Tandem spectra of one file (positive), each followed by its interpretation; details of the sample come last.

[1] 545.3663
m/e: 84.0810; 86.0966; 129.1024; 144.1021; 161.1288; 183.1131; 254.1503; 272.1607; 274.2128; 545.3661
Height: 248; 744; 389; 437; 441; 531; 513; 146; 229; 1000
label: C5H10N+; C5H12N+; C6H13N2O+; C7H14NO2+; C7H17N2O2+; C9H15N2O2+; C12H20N3O3+; C12H22N3O4+; C13H28N3O3+; C25H49N6O7+ precursor
Interpretation: Best ion formula, uncertain: C25H49N6O7+. Retention time: 2.9 min.
Ranked candidates for C25H48N6O7 [M+H]+: 13% CC(=O)N(O)CCCCCNC(=O)CCC(=O)N(O)CCCCCNC(=O)CCC(=O)NCCCCCN | 87% none of these

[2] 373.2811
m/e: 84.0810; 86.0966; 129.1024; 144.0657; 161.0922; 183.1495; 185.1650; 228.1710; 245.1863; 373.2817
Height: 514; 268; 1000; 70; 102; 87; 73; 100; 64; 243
label: C5H10N+; C5H12N+; C6H13N2O+; C6H10NO3+; C6H13N2O3+; C10H19N2O+ loss of C8H18N2O3; C10H21N2O+ loss of C8H16N2O3; C11H22N3O2+ loss of C7H15NO2; C12H25N2O3+ loss of C6H12N2O; C18H37N4O4+ precursor
Interpretation: [M+H]+ of C18H36N4O4; a weak lead is Lys-Ile-Leu, CCC(C)C(NC(=O)C(N)CCCCN)C(=O)NC(CC(C)C)C(=O)O or something close to it. Likely class: Polypeptides. Retention time: 2.8 min.

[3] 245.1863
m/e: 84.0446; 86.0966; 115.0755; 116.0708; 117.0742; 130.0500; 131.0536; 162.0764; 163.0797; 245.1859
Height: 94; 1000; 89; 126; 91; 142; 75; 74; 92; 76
label: C4H6NO+ loss of C8H19NO2; C5H12N+ loss of C7H13NO3; C6H11O2+ loss of C6H14N2O; C5H10NO2+ loss of C7H15NO; -; C5H8NO3+ loss of C7H17N; -; -; -; C12H25N2O3+ precursor
Interpretation: Ion C12H25N2O3+, likely [M+H]+ of C12H24N2O3; structure open. Likely class: Carboxylic acids and derivatives. Retention time: 2.9 min.
Ranked candidates for C12H24N2O3 [M+H]+: 17% Leucylleucine, CC(C)CC(N)C(=O)NC(CC(C)C)C(=O)O | 5% H-Leu-Ile-OH, CCC(C)C(NC(=O)C(N)CC(C)C)C(=O)O | 78% none of these

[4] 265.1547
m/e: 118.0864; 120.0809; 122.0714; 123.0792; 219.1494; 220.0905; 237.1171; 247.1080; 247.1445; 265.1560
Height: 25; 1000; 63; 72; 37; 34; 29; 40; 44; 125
label: -; C8H10N+ loss of C6H11NO3; -; -; -; -; -; -; C14H19N2O2+ loss of H2O; C14H21N2O3+ precursor
Interpretation: Likely Phenylalanylvaline, CC(C)C(NC(=O)C(N)Cc1ccccc1)C(=O)O or a close isomer (C14H20N2O3, [M+H]+). Likely class: Carboxylic acids and derivatives. Retention time: 2.7 min.
Ranked candidates for C14H20N2O3 [M+H]+: 85% Phenylalanylvaline, CC(C)C(NC(=O)C(N)Cc1ccccc1)C(=O)O | 15% none of these

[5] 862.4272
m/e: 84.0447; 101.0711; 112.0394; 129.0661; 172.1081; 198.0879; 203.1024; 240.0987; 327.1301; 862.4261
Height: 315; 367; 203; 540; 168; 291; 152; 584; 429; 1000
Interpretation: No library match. Formula: undetermined. Low-mass fragments fit 172.1081 C7H14N3O2+, 129.0661 C5H9N2O2+, 112.0394 C5H6NO2+, 101.0711 C4H9N2O+, 84.0447 C4H6NO+. Possible markers: 84.0447 (glutamate or glutamine fragment). Retention time: 3.1 min.

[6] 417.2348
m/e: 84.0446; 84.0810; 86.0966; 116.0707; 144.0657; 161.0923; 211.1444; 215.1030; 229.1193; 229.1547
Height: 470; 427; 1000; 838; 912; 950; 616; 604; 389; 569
label: C4H6NO+; C5H10N+; C5H12N+; C5H10NO2+; C6H10NO3+; C6H13N2O3+; C11H19N2O2+; C9H15N2O4+; C10H17N2O4+ loss of C8H16N2O3; C11H21N2O3+ loss of C7H12N2O4
Interpretation: Best ion formula, uncertain: C18H33N4O7+. Retention time: 3.0 min.

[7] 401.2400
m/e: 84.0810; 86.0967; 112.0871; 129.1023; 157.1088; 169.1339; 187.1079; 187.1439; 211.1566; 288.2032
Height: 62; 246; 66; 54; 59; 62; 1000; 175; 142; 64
label: C5H10N+; C5H12N+; C5H10N3+; C6H13N2O+; C6H13N4O+; C9H17N2O+; C8H15N2O3+; C9H19N2O2+; -; -
Interpretation: Ion C18H33N4O6+, likely [M+H]+ of C18H32N4O6; structure open. Retention time: 3.0 min.

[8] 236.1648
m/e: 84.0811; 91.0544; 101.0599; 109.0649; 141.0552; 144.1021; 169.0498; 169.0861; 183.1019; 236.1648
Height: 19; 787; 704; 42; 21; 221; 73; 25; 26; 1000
label: -; C7H7+ loss of C7H15NO2; C5H9O2+ loss of C9H13N; C7H9O+ loss of C7H13NO; -; C7H14NO2+ loss of C7H8; -; -; -; C14H22NO2+ precursor
Interpretation: Ion formula C14H22NO2+; adduct and structure open. Retention time: 3.0 min.
Ranked candidates: 24% benzyl-(4-methoxy-4-oxobutyl)-dimethylazanium, COC(=O)CCC[N+](C)(C)Cc1ccccc1 as [M]+ | 5% 5-(1-phenylpropan-2-ylamino)pentanoic acid, CC(Cc1ccccc1)NCCCCC(=O)O as [M+H]+ | 71% none of these

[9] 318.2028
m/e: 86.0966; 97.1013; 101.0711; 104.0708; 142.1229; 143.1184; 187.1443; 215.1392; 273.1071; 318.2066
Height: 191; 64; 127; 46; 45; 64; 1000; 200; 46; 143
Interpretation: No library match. Formula candidates: C14H28N3O5+ 0.44. Low-mass fragments fit 143.1184 C7H15N2O+, 101.0711 C4H9N2O+, 97.1013 C7H13+, 86.0966 C5H12N+. Possible markers: 86.0966 (leucine or isoleucine immonium). Retention time: 3.0 min.

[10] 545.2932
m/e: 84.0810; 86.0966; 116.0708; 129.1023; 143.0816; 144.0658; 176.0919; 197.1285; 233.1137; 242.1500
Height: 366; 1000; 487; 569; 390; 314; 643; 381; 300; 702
label: C5H10N+; C5H12N+; C5H10NO2+; C6H13N2O+; C6H11N2O2+; C6H10NO3+; C7H14NO4+; C10H17N2O2+; C9H17N2O5+; C11H20N3O3+
Interpretation: Best ion formula, uncertain: C23H41N6O9+. The call may need more than this one scan. Retention time: 3.2 min.

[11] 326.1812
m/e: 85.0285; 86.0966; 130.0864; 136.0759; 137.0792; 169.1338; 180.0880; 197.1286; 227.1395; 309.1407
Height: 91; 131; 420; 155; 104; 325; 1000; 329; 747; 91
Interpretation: Best ion formula, uncertain: C13H28NO8+. The call may need more than this one scan. Retention time: 2.7 min.

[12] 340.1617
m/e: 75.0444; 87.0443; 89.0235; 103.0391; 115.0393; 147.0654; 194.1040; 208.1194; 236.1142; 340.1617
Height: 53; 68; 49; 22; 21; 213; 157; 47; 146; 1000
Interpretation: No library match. Formula: undetermined. Neutral losses: C5H8O4 to 208.1194, C6H10O4 to 194.1040. Low-mass fragments fit 147.0654 C6H11O4+, 115.0393 C5H7O3+, 103.0391 C4H7O3+, 89.0235 C3H5O3+, 87.0443 C4H7O2+, 75.0444 C3H7O2+. Retention time: 2.8 min.

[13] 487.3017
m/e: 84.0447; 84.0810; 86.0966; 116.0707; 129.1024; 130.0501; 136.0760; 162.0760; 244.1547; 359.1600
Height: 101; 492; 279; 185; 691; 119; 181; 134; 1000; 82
label: C4H6NO+; C5H10N+; C5H12N+; C5H10NO2+; C6H13N2O+; C5H8NO3+; C8H10NO+; C6H12NO4+; C12H22NO4+; -
Interpretation: Best ion formula, uncertain: C24H43N2O8+. Retention time: 2.8 min.

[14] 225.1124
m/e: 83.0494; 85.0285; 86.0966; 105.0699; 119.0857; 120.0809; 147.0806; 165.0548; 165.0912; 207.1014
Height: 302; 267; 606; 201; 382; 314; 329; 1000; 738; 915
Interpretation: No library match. Formula: undetermined. Neutral losses: H2O to 207.1014, C2H4O2 to 165.0912. Low-mass fragments fit 165.0912 C10H13O2+, 120.0809 C8H10N+, 119.0857 C9H11+, 105.0699 C8H9+, 86.0966 C5H12N+, 85.0285 C4H5O2+, 83.0494 C5H7O+. Possible markers: 120.0809 (phenylalanine immonium), 86.0966 (leucine or isoleucine immonium). Retention time: 3.1 min.

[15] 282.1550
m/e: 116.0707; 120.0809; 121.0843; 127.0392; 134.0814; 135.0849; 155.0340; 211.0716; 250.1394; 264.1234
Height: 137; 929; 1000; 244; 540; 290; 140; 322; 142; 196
label: -; -; -; C6H7O3+ loss of C5H17NO4; -; -; C7H7O4+ loss of C4H17NO3; -; -; -
Interpretation: Best ion formula, uncertain: C11H24NO7+. The call may need more than this one scan. Retention time: 2.9 min.

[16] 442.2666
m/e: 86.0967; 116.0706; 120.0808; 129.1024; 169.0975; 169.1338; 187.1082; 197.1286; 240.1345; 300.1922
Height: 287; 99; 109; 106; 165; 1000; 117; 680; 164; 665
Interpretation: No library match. Formula candidates: C20H36N5O6+ 0.48. Low-mass fragments fit 169.1338 C9H17N2O+, 169.0975 C8H13N2O2+, 129.1024 C6H13N2O+, 120.0808 C8H10N+, 116.0706 C5H10NO2+, 86.0967 C5H12N+. Possible markers: 86.0967 (leucine or isoleucine immonium). Retention time: 2.9 min.

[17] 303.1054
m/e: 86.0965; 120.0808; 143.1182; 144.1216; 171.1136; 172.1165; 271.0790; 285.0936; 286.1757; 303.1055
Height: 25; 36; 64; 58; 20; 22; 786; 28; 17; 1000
label: -; -; -; -; -; -; C10H16NaO7+ loss of CH4O; -; -; C11H20NaO8+ precursor
Interpretation: Ion C11H20NaO8+, likely [M+Na]+ of C11H20O8; structure open. Likely class: Carboxylic acids and derivatives. This ion alone may not settle the call. Retention time: 3.1 min.

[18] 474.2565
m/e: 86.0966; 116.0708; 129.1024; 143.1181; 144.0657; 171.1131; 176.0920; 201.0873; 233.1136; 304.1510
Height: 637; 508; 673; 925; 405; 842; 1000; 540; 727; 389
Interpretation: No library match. Formula candidates: C20H36N5O8+ 0.16. Low-mass fragments fit 171.1131 C8H15N2O2+, 144.0657 C6H10NO3+, 143.1181 C7H15N2O+, 129.1024 C6H13N2O+, 116.0708 C5H10NO2+, 86.0966 C5H12N+. Possible markers: 86.0966 (leucine or isoleucine immonium). Retention time: 2.9 min.

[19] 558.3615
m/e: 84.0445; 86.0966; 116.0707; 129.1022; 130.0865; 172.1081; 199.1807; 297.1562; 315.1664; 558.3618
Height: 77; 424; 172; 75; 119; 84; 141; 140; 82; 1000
label: C4H6NO+; C5H12N+; C5H10NO2+; C6H13N2O+; C6H12NO2+; C7H14N3O2+; C11H23N2O+; C13H21N4O4+; C13H23N4O5+; C25H48N7O7+ precursor
Interpretation: Best ion formula, uncertain: C25H48N7O7+. Retention time: 3.2 min.

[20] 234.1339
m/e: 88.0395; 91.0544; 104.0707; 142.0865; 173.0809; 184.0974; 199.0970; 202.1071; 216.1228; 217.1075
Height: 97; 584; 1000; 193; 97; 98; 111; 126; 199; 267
label: C3H6NO2+ loss of C7H14O3; C7H7+ loss of C3H13NO5; C4H10NO2+ loss of C6H10O3; C7H12NO2+ loss of C3H8O3; C8H13O4+ loss of C2H7NO; C9H14NO3+ loss of CH6O2; C10H15O4+ loss of H2O + NH3; C9H16NO4+ loss of CH4O; C10H18NO4+ loss of H2O; C10H17O5+ loss of NH3
Interpretation: [M+H]+ of C10H19NO5; a weak lead is Methyl pantothenate, COC(=O)CCNC(=O)C(O)C(C)(C)CO or something close to it. Likely class: Carboxylic acids and derivatives. Retention time: 3.1 min.
Ranked candidates for C10H19NO5 [M+H]+: 43% Methyl pantothenate, COC(=O)CCNC(=O)C(O)C(C)(C)CO | 57% none of these

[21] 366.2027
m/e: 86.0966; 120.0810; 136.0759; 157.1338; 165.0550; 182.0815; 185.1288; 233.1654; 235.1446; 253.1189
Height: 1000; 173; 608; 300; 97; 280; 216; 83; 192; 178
label: C5H12N+; C8H10N+; C8H10NO+; C8H17N2O+; C9H9O3+; C9H12NO3+ loss of C9H16N2O2; C9H17N2O2+ loss of C9H11NO3; C14H21N2O+ loss of C4H7NO4; C13H19N2O2+ loss of C5H9NO3; C12H17N2O4+ loss of C6H11NO
Interpretation: [M+H]+ of C18H27N3O5; a weak lead is Ala-Ile-Tyr, CCC(C)C(NC(=O)C(C)N)C(=O)NC(Cc1ccc(O)cc1)C(=O)O or something close to it. Likely class: Polypeptides. Retention time: 3.0 min.
Ranked candidates for C18H27N3O5 [M+H]+: 17% Ile-Ala-Tyr, CCC(C)C(N)C(=O)NC(C)C(=O)NC(Cc1ccc(O)cc1)C(=O)O | 10% Ala-Ile-Tyr, CCC(C)C(NC(=O)C(C)N)C(=O)NC(Cc1ccc(O)cc1)C(=O)O | 6% Leu-Ala-Tyr, CC(C)CC(N)C(=O)NC(C)C(=O)NC(Cc1ccc(O)cc1)C(=O)O | 67% none of these

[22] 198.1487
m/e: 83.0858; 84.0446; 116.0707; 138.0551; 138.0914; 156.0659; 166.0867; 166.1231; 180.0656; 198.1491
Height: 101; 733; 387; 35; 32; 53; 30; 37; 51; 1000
label: C6H11+ loss of C5H9NO2; C4H6NO+ loss of C7H14O; C5H10NO2+ loss of C6H10; -; C8H12NO+ loss of C3H8O; -; -; C10H16NO+ loss of CH4O; -; C11H20NO2+ precursor
Interpretation: Ion C11H20NO2+, likely [M+H]+ of C11H19NO2; structure open. Retention time: 2.8 min.

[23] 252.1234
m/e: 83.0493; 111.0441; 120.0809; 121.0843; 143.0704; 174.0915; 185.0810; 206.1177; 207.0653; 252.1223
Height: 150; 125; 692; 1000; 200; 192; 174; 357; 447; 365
label: C5H7O+ loss of C8H11NO3; C6H7O2+ loss of C7H11NO2; C8H10N+ loss of C5H8O4; -; C7H11O3+ loss of C6H7NO; C11H12NO+ loss of C2H6O3; C9H13O4+ loss of C4H5N; C12H16NO2+ loss of CH2O2; C11H11O4+ loss of C2H7N; C13H18NO4+ precursor
Interpretation: Ion C13H18NO4+, likely [M+H]+ of C13H17NO4; structure open. Likely class: Carboxylic acids and derivatives. Retention time: 3.2 min.

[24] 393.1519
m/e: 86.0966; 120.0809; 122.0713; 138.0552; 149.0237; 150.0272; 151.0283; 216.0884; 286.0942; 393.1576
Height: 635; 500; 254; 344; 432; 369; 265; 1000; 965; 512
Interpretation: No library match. Formula candidates: C16H21N6O6+ 0.49. Low-mass fragments fit 138.0552 C7H8NO2+, 122.0713 C6H8N3+, 120.0809 C8H10N+, 86.0966 C5H12N+. Possible markers: 120.0809 (phenylalanine immonium), 86.0966 (leucine or isoleucine immonium). Retention time: 2.8 min.

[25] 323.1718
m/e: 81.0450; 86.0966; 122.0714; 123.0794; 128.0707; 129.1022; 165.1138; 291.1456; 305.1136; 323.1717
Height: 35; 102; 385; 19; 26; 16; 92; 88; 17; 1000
label: C4H5N2+; C5H12N+; C6H8N3+; -; C6H10NO2+ loss of C9H13N3O2; C6H13N2O+ loss of C9H10N2O3; C8H13N4+ loss of C7H10O4; C14H19N4O3+ loss of CH4O; -; C15H23N4O4+ precursor
Interpretation: Best ion formula, uncertain: C15H23N4O4+. Retention time: 3.1 min.

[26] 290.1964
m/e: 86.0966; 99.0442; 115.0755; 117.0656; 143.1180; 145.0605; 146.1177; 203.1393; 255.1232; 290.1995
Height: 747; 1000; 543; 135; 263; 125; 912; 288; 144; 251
label: C5H12N+; C5H7O2+ loss of C9H21NO3; C6H11O2+ loss of C8H17NO3; -; -; -; C7H16NO2+ loss of C7H12O3; -; -; C14H28NO5+ precursor
Interpretation: Best ion formula, uncertain: C14H28NO5+. Retention time: 3.2 min.

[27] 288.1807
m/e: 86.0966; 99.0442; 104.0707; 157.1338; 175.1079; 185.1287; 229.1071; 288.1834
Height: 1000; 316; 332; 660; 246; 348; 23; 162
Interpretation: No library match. Formula: undetermined. Low-mass fragments fit 157.1338 C8H17N2O+, 104.0707 C4H10NO2+, 99.0442 C5H7O2+, 86.0966 C5H12N+. Possible markers: 86.0966 (leucine or isoleucine immonium). Retention time: 2.8 min.

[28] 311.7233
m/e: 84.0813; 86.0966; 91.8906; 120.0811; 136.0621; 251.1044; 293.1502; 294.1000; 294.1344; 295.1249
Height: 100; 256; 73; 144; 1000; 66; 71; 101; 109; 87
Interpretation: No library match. Formula: undetermined. Low-mass fragments fit 86.0966 C5H12N+, 84.0813 C5H10N+. Possible markers: 86.0966 (leucine or isoleucine immonium). Retention time: 2.8 min.

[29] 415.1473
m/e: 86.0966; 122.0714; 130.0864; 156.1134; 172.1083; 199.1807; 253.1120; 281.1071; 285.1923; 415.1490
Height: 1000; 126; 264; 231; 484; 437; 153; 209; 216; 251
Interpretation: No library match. Formula candidates: C17H27N4O4S2+ 0.22. Low-mass fragments fit 172.1083 C7H14N3O2+, 156.1134 C7H14N3O+, 130.0864 C6H12NO2+, 122.0714 C6H8N3+, 86.0966 C5H12N+. Possible markers: 86.0966 (leucine or isoleucine immonium). Retention time: 2.7 min.

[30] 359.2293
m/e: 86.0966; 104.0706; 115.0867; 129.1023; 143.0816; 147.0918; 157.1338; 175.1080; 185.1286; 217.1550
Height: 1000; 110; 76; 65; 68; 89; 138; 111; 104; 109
label: C5H12N+; C4H10NO2+; C5H11N2O+; C6H13N2O+; C6H11N2O2+; C9H11N2+; C8H17N2O+; C7H15N2O3+ loss of C9H16N2O2; C9H17N2O2+ loss of C7H14N2O3; C10H21N2O3+ loss of C6H10N2O2
Interpretation: Ion C16H31N4O5+, likely [M+H]+ of C16H30N4O5; structure open. Retention time: 3.1 min.

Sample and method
Source: Pseudo-nitzschia cuspidata
Mass spectrometer: Q Exactive
Sample: treatment: jasmonic acid; method: Q Exactive
Project: 220420 PcuspJA EnvMetabOrbi
Tags: Ocean
